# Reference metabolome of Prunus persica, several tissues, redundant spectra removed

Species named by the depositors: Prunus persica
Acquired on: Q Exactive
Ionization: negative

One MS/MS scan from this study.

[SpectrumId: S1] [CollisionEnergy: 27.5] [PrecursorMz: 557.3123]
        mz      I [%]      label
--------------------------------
  557.3130        100 C32H45O8- precursor
  521.3346         42
  439.1429          8
  173.0455         20  C7H9O5-
  135.0300         52  C4H7O5-
  121.0296         12  C7H5O2-
  119.0508          7   C8H7O-
  101.0248         10  C4H5O3-
   93.0351          9   C6H5O-
   89.0245         12  C3H5O3-
   85.0300          6  C4H5O2-
   75.0088         26  C2H3O3-
   71.0139         12  C3H3O2-
   59.0139         33  C2H3O2-
$$$$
Best ion formula, uncertain: C32H45O8-.
